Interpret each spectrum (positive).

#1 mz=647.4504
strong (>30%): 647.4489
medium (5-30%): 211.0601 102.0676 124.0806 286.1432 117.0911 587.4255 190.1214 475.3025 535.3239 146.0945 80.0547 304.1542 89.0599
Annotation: Composition C36H64NaO8+; not identified further. This scan alone may not settle the call. tR 6.7 min.

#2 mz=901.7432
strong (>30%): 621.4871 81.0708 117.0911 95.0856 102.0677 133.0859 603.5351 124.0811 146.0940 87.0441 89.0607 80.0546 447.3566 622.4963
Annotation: Unknown. tR 7.0 min.

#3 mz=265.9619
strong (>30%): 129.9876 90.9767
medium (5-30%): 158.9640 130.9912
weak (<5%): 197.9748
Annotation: Likely inorganic or metal-containing ion. tR 6.8 min.

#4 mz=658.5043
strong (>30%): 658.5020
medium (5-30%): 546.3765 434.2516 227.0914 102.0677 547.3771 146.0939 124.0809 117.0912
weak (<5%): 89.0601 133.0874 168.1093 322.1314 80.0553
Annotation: No confident match or formula. tR 6.8 min.

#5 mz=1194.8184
strong (>30%): 219.1743 [C15H23O+] 563.2273 163.1117 [C11H15O+]
medium (5-30%): 619.2899 107.0491 [C7H7O+ hydroxybenzyl] 675.3525 [C40H51O9+] 731.4146 [C44H59O9+] 564.2307 729.2902 [C41H45O12+] 220.1777 205.1223 [C13H17O2+] 149.0597 [C9H9O2+] 83.0492 [C5H7O+] 415.1749 [C23H27O7+]
Annotation: [M+NH4]+ of C73H108O12, probably Antioxidant 1010, CC(C)(C)c1cc(CCC(=O)OCC(COC(=O)CCc2cc(C(C)(C)C)c(O)c(C(C)(C)C)c2)(COC(=O)CCc2cc(C(C)(C)C)c(O)c(C(C)(C)C)c2)COC(=O)CCc2cc(C(C)(C)C)c(O)c(C(C)(C)C)c2)cc(C(C)(C)C)c1O. tR 6.8 min.
Possible structures for C73H108O12 [M+NH4]+ (probability): Antioxidant 1010, CC(C)(C)c1cc(CCC(=O)OCC(COC(=O)CCc2cc(C(C)(C)C)c(O)c(C(C)(C)C)c2)(COC(=O)CCc2cc(C(C)(C)C)c(O)c(C(C)(C)C)c2)COC(=O)CCc2cc(C(C)(C)C)c(O)c(C(C)(C)C)c2)cc(C(C)(C)C)c1O 84% | other 16%

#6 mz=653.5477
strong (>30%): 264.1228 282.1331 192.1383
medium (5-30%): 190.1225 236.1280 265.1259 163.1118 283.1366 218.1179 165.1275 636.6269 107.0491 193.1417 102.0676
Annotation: No annotation. tR 6.8 min.

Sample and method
Organism or sample type: Zea mays
MS platform: Q-Exactive
Preparation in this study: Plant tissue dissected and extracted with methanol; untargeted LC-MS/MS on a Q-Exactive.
Material: corn plant tissue
Treatment: untreated control
Extract: methanol
Data set: Corn-Bacillus Interaction V
Repository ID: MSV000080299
